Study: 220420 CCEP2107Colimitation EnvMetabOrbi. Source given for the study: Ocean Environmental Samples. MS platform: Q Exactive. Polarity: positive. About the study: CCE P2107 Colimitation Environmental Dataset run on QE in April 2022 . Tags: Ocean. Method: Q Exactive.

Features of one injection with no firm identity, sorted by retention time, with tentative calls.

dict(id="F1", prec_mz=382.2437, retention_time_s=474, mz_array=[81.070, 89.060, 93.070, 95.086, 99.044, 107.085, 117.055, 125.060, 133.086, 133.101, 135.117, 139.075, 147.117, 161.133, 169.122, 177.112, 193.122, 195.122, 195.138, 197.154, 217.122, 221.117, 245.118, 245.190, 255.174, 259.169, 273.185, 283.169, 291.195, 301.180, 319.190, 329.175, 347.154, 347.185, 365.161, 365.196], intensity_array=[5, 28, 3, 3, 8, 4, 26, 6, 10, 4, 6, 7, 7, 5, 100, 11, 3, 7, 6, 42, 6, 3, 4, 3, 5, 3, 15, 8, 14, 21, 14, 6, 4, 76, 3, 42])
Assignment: Likely formula C17H32O8 ([M+NH4]+, ion C17H36NO8+). This scan alone may not settle the call.
Fragment ions: 81.070 C6H9+; 89.060 C4H9O2+; 99.044 C5H7O2+; 107.085 C8H11+; 117.055 C5H9O3+; 125.060 C7H9O2+; 133.086 C6H13O3+; 135.117 C10H15+; 139.075 C8H11O2+; 147.117 C11H15+; 161.133 C12H17+; 169.122 C10H17O2+; 177.112 C8H17O4+; 195.122 C8H19O5+; 195.138 C12H19O2+; 197.154 C12H21O2+

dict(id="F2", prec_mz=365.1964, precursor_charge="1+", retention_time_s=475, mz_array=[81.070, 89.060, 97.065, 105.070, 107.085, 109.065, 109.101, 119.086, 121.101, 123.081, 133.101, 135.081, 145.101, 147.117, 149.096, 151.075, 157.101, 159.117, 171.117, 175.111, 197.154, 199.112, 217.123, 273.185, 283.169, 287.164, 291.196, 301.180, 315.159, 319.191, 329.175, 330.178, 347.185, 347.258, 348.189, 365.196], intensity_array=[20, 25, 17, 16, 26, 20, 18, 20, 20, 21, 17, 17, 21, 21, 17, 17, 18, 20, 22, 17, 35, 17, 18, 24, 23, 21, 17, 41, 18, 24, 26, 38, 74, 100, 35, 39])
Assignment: Likely formula C20H28O6 ([M+H]+, ion C20H29O6+).
Fragment ions: 81.070 C6H9+; 89.060 C4H9O2+; 97.065 C6H9O+; 105.070 C8H9+; 107.085 C8H11+; 109.065 C7H9O+; 109.101 C8H13+; 119.086 C9H11+; 121.101 C9H13+; 123.081 C8H11O+; 133.101 C10H13+; 135.081 C9H11O+; 147.117 C11H15+; 149.096 C10H13O+; 151.075 C9H11O2+; 157.101 C12H13+; 159.117 C12H15+; 171.117 C13H15+; 175.111 C12H15O+; 197.154 C12H21O2+; 199.112 C14H15O+; 217.123 C14H17O2+; 273.185 C18H25O2+; 283.169 C19H23O2+; 287.164 C18H23O3+; 291.196 C18H27O3+; 301.180 C19H25O3+; 315.159 C19H23O4+; 319.191 C19H27O4+; 329.175 C20H25O4+; 347.185 C20H27O5+; 365.196 C20H29O6+ precursor

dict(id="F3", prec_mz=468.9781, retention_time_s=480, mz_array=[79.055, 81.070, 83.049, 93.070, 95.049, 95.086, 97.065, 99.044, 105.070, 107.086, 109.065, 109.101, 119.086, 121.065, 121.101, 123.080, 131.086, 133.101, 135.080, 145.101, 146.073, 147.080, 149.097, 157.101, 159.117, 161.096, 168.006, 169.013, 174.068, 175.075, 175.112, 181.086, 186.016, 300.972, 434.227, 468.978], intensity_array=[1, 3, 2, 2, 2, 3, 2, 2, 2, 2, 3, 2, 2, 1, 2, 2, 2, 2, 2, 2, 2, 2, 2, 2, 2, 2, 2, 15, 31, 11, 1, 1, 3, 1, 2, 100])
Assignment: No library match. No confident formula. Low-mass fragments fit 157.101 C12H13+, 135.080 C9H11O+, 133.101 C10H13+, 131.086 C10H11+, 123.080 C8H11O+, 121.101 C9H13+, 119.086 C9H11+, 109.101 C8H13+, 109.065 C7H9O+, 107.086 C8H11+, 105.070 C8H9+, 99.044 C5H7O2+, 97.065 C6H9O+, 95.086 C7H11+, 95.049 C6H7O+, 93.070 C7H9+, 83.049 C5H7O+, 81.070 C6H9+.

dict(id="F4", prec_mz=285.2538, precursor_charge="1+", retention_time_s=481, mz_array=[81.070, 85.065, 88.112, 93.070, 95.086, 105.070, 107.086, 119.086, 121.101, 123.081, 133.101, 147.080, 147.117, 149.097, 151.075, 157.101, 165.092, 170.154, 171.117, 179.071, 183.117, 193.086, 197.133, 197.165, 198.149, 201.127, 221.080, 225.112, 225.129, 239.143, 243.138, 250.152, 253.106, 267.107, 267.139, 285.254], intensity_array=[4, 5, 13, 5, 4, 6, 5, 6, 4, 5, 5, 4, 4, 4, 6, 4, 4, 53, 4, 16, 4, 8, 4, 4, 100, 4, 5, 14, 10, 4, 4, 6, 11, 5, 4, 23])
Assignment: Likely formula C16H32N2O2 ([M+H]+, ion C16H33N2O2+).
Fragment ions: 81.070 C6H9+; 85.065 C5H9O+; 88.112 C5H14N+; 93.070 C7H9+; 95.086 C7H11+; 105.070 C8H9+; 107.086 C8H11+; 119.086 C9H11+; 121.101 C9H13+; 123.081 C8H11O+; 133.101 C10H13+; 149.097 C10H13O+; 151.075 C9H11O2+; 170.154 C10H20NO+; 197.165 C11H21N2O+; 198.149 C11H20NO2+; 285.254 C16H33N2O2+ precursor

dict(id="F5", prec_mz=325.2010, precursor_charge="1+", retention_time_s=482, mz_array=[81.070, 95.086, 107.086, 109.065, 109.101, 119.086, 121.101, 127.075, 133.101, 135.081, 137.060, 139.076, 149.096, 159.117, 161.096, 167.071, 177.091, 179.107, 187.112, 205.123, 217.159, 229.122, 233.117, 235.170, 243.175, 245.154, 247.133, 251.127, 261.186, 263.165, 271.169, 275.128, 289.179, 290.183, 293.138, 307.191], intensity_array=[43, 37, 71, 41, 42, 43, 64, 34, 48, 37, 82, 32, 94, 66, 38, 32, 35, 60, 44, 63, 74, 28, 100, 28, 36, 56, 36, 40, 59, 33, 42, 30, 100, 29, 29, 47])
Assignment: Likely formula C18H28O5 ([M+H]+, ion C18H29O5+).
Fragment ions: 81.070 C6H9+; 95.086 C7H11+; 107.086 C8H11+; 109.065 C7H9O+; 109.101 C8H13+; 119.086 C9H11+; 121.101 C9H13+; 127.075 C7H11O2+; 133.101 C10H13+; 135.081 C9H11O+; 137.060 C8H9O2+; 139.076 C8H11O2+; 149.096 C10H13O+; 159.117 C12H15+; 161.096 C11H13O+; 167.071 C9H11O3+; 177.091 C11H13O2+; 179.107 C11H15O2+; 205.123 C13H17O2+; 217.159 C15H21O+; 229.122 C15H17O2+; 235.170 C15H23O2+; 243.175 C17H23O+; 245.154 C16H21O2+; 247.133 C15H19O3+; 251.127 C14H19O4+; 261.186 C17H25O2+; 263.165 C16H23O3+; 271.169 C18H23O2+; 289.179 C18H25O3+; 307.191 C18H27O4+

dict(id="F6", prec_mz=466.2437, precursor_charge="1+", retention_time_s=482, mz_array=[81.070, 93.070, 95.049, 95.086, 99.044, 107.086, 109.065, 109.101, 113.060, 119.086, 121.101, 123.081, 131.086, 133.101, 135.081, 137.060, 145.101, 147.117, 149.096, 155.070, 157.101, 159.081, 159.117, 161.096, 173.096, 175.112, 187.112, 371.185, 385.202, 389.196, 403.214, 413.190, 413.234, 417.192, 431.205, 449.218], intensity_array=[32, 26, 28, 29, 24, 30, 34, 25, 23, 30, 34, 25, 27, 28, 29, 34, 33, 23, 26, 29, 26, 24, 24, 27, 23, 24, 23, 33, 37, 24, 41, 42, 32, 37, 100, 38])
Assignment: Likely formula C24H32O8 ([M+NH4]+, ion C24H36NO8+).
Fragment ions: 81.070 C6H9+; 93.070 C7H9+; 95.049 C6H7O+; 95.086 C7H11+; 99.044 C5H7O2+; 107.086 C8H11+; 109.065 C7H9O+; 109.101 C8H13+; 113.060 C6H9O2+; 119.086 C9H11+; 121.101 C9H13+; 123.081 C8H11O+; 131.086 C10H11+; 133.101 C10H13+; 135.081 C9H11O+; 137.060 C8H9O2+; 147.117 C11H15+; 149.096 C10H13O+; 155.070 C8H11O3+; 157.101 C12H13+; 159.081 C11H11O+; 159.117 C12H15+; 161.096 C11H13O+; 173.096 C12H13O+; 175.112 C12H15O+; 187.112 C13H15O+; 371.185 C22H27O5+; 385.202 C23H29O5+; 389.196 C22H29O6+; 417.192 C23H29O7+; 449.218 C24H33O8+

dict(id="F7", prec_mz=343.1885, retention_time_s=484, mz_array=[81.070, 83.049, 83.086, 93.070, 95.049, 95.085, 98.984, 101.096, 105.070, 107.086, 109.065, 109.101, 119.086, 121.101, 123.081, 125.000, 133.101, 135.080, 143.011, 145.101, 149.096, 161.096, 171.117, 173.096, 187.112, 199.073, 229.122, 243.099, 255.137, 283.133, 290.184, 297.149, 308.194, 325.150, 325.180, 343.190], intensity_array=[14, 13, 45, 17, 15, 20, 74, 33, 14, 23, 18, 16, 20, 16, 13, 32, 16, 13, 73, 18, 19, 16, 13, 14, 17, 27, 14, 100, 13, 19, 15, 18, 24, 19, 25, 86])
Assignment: Tentatively bis(2-butoxyethyl) 2-hydroxyethyl phosphate, CCCCOCCOP(=O)(OCCO)OCCOCCCC or a related isomer (C14H31O7P, [M+H]+).
Fragment ions: 81.070 C6H9+; 83.049 C5H7O+; 83.086 C6H11+; 93.070 C7H9+; 95.049 C6H7O+; 95.085 C7H11+; 98.984 H4O4P+; 101.096 C6H13O+; 105.070 C8H9+; 107.086 C8H11+; 109.065 C7H9O+; 109.101 C8H13+; 119.086 C9H11+; 121.101 C9H13+; 123.081 C8H11O+; 125.000 C2H6O4P+; 133.101 C10H13+; 135.080 C9H11O+; 143.011 C2H8O5P+; 149.096 C10H13O+; 161.096 C11H13O+; 171.117 C13H15+; 173.096 C12H13O+; 187.112 C13H15O+; 199.073 C6H16O5P+; 243.099 C8H20O6P+; 343.190 C14H32O7P+ precursor
Chance of each structure for C14H31O7P [M+H]+: bis(2-butoxyethyl) 2-hydroxyethyl phosphate, CCCCOCCOP(=O)(OCCO)OCCOCCCC: 0.23; something else: 0.77

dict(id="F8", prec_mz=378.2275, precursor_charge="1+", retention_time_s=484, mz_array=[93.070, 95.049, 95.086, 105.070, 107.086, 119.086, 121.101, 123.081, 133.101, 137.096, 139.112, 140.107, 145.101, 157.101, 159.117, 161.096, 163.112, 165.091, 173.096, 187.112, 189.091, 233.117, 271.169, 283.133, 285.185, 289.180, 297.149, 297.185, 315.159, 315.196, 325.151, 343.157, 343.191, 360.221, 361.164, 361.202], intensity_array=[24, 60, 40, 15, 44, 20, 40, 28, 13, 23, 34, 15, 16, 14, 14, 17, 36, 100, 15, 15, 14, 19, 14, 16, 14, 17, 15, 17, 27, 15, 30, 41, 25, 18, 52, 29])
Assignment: Likely formula C21H28O5 ([M+NH4]+, ion C21H32NO5+).
Fragment ions: 93.070 C7H9+; 95.049 C6H7O+; 95.086 C7H11+; 105.070 C8H9+; 107.086 C8H11+; 119.086 C9H11+; 121.101 C9H13+; 123.081 C8H11O+; 133.101 C10H13+; 137.096 C9H13O+; 139.112 C9H15O+; 157.101 C12H13+; 159.117 C12H15+; 161.096 C11H13O+; 163.112 C11H15O+; 165.091 C10H13O2+; 173.096 C12H13O+; 187.112 C13H15O+; 189.091 C12H13O2+; 233.117 C14H17O3+; 271.169 C18H23O2+; 283.133 C18H19O3+; 285.185 C19H25O2+; 289.180 C18H25O3+; 297.149 C19H21O3+; 297.185 C20H25O2+; 315.159 C19H23O4+; 315.196 C20H27O3+; 343.191 C21H27O4+; 361.202 C21H29O5+

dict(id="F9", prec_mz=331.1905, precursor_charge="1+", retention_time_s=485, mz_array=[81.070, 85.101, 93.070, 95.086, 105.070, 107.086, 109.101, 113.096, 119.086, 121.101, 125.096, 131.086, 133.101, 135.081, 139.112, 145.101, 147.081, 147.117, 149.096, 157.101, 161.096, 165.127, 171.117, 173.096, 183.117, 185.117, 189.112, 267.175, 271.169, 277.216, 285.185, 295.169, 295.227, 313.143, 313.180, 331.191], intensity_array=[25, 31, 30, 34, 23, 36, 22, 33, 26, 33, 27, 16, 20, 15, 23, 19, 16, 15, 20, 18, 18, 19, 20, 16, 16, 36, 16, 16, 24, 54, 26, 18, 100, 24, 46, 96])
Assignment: The ion is C20H27O4+.
Fragment ions: 81.070 C6H9+; 85.101 C6H13+; 93.070 C7H9+; 95.086 C7H11+; 105.070 C8H9+; 107.086 C8H11+; 109.101 C8H13+; 113.096 C7H13O+; 119.086 C9H11+; 121.101 C9H13+; 125.096 C8H13O+; 131.086 C10H11+; 133.101 C10H13+; 135.081 C9H11O+; 139.112 C9H15O+; 147.081 C10H11O+; 147.117 C11H15+; 149.096 C10H13O+; 157.101 C12H13+; 161.096 C11H13O+; 165.127 C11H17O+; 171.117 C13H15+; 173.096 C12H13O+; 183.117 C14H15+; 185.117 C10H17O3+; 189.112 C9H17O4+; 267.175 C19H23O+; 271.169 C18H23O2+; 285.185 C19H25O2+; 295.169 C20H23O2+; 313.180 C20H25O3+; 331.191 C20H27O4+ precursor

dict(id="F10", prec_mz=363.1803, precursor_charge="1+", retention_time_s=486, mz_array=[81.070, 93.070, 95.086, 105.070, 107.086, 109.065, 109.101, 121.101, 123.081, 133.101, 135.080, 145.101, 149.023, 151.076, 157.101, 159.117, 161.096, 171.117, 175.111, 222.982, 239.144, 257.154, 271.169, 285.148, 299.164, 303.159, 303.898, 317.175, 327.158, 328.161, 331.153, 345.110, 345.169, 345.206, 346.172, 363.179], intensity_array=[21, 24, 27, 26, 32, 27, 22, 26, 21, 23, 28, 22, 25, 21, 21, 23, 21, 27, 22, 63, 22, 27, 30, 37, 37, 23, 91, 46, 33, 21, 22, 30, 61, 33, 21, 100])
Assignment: The ion is C20H27O6+.
Fragment ions: 81.070 C6H9+; 93.070 C7H9+; 95.086 C7H11+; 105.070 C8H9+; 107.086 C8H11+; 109.065 C7H9O+; 109.101 C8H13+; 121.101 C9H13+; 123.081 C8H11O+; 133.101 C10H13+; 135.080 C9H11O+; 149.023 C8H5O3+; 151.076 C9H11O2+; 157.101 C12H13+; 159.117 C12H15+; 161.096 C11H13O+; 171.117 C13H15+; 175.111 C12H15O+; 239.144 C17H19O+; 257.154 C17H21O2+; 271.169 C18H23O2+; 285.148 C18H21O3+; 299.164 C19H23O3+; 303.159 C18H23O4+; 317.175 C19H25O4+; 327.158 C20H23O4+; 331.153 C19H23O5+; 345.169 C20H25O5+; 363.179 C20H27O6+ precursor

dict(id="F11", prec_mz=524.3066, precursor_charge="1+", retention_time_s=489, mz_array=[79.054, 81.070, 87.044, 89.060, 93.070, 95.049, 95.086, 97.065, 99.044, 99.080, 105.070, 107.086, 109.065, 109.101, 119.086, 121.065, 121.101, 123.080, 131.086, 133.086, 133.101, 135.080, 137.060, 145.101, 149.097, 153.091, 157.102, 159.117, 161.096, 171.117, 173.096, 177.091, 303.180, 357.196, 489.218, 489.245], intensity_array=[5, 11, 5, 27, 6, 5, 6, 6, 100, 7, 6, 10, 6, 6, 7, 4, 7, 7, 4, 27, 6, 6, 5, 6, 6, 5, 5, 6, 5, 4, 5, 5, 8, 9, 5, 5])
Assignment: Likely formula C24H42O11 ([M+NH4]+, ion C24H46NO11+). This scan alone may not settle the call.
Fragment ions: 79.054 C6H7+; 81.070 C6H9+; 87.044 C4H7O2+; 89.060 C4H9O2+; 93.070 C7H9+; 95.049 C6H7O+; 95.086 C7H11+; 97.065 C6H9O+; 99.044 C5H7O2+; 99.080 C6H11O+; 105.070 C8H9+; 107.086 C8H11+; 109.065 C7H9O+; 109.101 C8H13+; 119.086 C9H11+; 121.065 C8H9O+; 121.101 C9H13+; 123.080 C8H11O+; 131.086 C10H11+; 133.086 C6H13O3+; 133.101 C10H13+; 135.080 C9H11O+; 137.060 C8H9O2+; 149.097 C10H13O+; 153.091 C9H13O2+; 157.102 C12H13+; 159.117 C12H15+; 161.096 C11H13O+; 171.117 C13H15+; 173.096 C12H13O+; 177.091 C11H13O2+; 303.180 C15H27O6+

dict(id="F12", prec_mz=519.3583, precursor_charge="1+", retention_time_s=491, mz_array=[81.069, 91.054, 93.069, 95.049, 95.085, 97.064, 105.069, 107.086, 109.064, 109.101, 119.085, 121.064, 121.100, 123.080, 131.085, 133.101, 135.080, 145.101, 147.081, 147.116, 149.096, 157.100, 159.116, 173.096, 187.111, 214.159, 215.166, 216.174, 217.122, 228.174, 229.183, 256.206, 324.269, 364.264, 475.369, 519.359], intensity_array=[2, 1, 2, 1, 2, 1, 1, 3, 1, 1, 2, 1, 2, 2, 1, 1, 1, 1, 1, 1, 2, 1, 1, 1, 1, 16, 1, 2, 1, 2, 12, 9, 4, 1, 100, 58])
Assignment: Likely formula C33H46N2O3 ([M+H]+, ion C33H47N2O3+).
Fragment ions: 214.159 C15H20N+; 229.183 C16H23N+•; 256.206 C18H26N+; 475.369 C32H47N2O+; 519.359 C33H47N2O3+ precursor

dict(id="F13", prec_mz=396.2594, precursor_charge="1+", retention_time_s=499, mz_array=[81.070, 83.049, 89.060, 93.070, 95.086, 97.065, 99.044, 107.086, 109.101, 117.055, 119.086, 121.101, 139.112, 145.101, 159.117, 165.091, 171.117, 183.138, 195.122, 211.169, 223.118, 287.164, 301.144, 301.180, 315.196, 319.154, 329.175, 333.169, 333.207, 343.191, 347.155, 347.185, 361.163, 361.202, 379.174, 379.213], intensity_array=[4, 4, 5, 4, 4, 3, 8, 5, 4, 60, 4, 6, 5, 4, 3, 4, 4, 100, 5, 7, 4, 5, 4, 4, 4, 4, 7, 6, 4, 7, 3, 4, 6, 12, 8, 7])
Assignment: Likely formula C18H34O8 ([M+NH4]+, ion C18H38NO8+).
Fragment ions: 81.070 C6H9+; 89.060 C4H9O2+; 93.070 C7H9+; 95.086 C7H11+; 99.044 C5H7O2+; 107.086 C8H11+; 109.101 C8H13+; 117.055 C5H9O3+; 121.101 C9H13+; 139.112 C9H15O+; 183.138 C11H19O2+; 211.169 C13H23O2+; 223.118 C9H19O6+

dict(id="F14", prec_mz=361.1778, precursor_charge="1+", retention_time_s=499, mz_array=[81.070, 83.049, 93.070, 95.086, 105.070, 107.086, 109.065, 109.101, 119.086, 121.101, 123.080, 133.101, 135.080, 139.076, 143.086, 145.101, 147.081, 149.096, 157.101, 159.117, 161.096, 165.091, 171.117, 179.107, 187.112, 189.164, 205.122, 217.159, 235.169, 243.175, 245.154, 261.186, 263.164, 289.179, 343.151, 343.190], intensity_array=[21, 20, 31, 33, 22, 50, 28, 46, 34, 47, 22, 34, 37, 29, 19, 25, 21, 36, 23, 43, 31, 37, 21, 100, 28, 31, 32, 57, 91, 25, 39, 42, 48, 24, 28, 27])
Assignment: Ion formula probably C18H30ClO5+. This ion alone may not settle the call.
Fragment ions: 81.070 C6H9+; 83.049 C5H7O+; 93.070 C7H9+; 95.086 C7H11+; 105.070 C8H9+; 107.086 C8H11+; 109.065 C7H9O+; 109.101 C8H13+; 119.086 C9H11+; 121.101 C9H13+; 123.080 C8H11O+; 133.101 C10H13+; 135.080 C9H11O+; 139.076 C8H11O2+; 143.086 C11H11+; 147.081 C10H11O+; 149.096 C10H13O+; 157.101 C12H13+; 159.117 C12H15+; 161.096 C11H13O+; 165.091 C10H13O2+; 171.117 C13H15+; 179.107 C11H15O2+; 187.112 C13H15O+; 189.164 C14H21+; 217.159 C15H21O+; 235.169 C15H23O2+; 243.175 C17H23O+; 245.154 C16H21O2+; 261.186 C17H25O2+; 263.164 C16H23O3+; 289.179 C18H25O3+

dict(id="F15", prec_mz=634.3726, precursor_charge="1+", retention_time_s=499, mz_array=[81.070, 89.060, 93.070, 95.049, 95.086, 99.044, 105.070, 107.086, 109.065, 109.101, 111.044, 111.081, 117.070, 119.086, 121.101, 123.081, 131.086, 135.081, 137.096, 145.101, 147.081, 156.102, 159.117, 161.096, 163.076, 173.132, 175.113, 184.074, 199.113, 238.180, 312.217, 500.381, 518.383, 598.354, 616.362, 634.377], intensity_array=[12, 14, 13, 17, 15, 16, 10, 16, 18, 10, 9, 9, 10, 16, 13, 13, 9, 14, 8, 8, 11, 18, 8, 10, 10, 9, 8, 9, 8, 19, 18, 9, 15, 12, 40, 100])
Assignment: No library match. Ranked ion formulas (unconfirmed): C38H52NO7+ (score 0.63, explains 95%). Under C38H52NO7+: fragments: 616.362 C38H50NO6+, 598.354 C38H48NO5+, 312.217 C17H30NO4+, 238.180 C14H24NO2+, 199.113 C14H15O+, 175.113 C12H15O+, 173.132 C13H17+, 163.076 C10H11O2+, 161.096 C11H13O+, 159.117 C12H15+, 156.102 C8H14NO2+, 147.081 C10H11O+, 137.096 C9H13O+, 135.081 C9H11O+, 131.086 C10H11+, 123.081 C8H11O+, 121.101 C9H13+, 119.086 C9H11+, 117.070 C9H9+, 111.081 C7H11O+, 111.044 C6H7O2+, 109.101 C8H13+, 109.065 C7H9O+, 107.086 C8H11+, 105.070 C8H9+, 99.044 C5H7O2+, 95.086 C7H11+, 95.049 C6H7O+, 93.070 C7H9+, 81.070 C6H9+. Precursor loses H2O to 616.362.

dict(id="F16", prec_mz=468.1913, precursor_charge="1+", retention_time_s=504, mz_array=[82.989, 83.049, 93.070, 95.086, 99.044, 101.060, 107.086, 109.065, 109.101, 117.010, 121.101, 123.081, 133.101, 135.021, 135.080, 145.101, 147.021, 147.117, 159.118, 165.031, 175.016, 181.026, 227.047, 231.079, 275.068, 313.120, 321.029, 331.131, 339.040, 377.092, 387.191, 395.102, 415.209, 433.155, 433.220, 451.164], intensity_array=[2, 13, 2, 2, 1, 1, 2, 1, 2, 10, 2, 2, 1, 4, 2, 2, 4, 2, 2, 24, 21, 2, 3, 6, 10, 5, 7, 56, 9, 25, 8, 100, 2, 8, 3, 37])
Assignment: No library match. No confident formula. Precursor loses NH3 to 451.164. Low-mass fragments fit 83.049 C5H7O+.
